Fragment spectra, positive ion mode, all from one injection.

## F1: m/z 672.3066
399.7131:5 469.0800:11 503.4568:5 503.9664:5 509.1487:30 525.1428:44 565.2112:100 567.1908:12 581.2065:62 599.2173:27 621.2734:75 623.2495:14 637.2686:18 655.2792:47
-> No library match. No confident formula. Neutral losses: NH3 to 655.2792, H2O + NH3 to 637.2686. tR 14.4 min.

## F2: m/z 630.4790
71.0855:24[C5H11+] 83.0854:14[C6H11+] 85.1010:42[C6H13+] 87.0438:15[C4H7O2+] 89.0595:100[C4H9O2+] 112.9161:5 117.0909:8[C6H13O2+] 133.0857:98[C6H13O3+] 177.1120:37[C8H17O4+] 294.3028:5 348.8610:5 415.2552:14
-> [M+NH4]+ of C31H64O11; a weak lead is CCCCCCCCCCCOCCOCCOCCOCCOCCOCCOCCOCCOCCOCCO or something close to it. Likely class: Organooxygen compounds. Estimated probability 0.58. tR 14.4 min.
Candidates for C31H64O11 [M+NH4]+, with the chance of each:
CCCCCCCCCCCOCCOCCOCCOCCOCCOCCOCCOCCOCCOCCO: 58%
not listed: 42%

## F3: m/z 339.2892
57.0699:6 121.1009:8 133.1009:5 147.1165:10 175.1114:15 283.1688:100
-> Composition C21H39O3+; not identified further. Some main peaks are unassigned, so the spectrum may be mixed. tR 14.4 min.

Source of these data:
Organism: Homo sapiens
MS platform: Orbitrap Eclipse
Material: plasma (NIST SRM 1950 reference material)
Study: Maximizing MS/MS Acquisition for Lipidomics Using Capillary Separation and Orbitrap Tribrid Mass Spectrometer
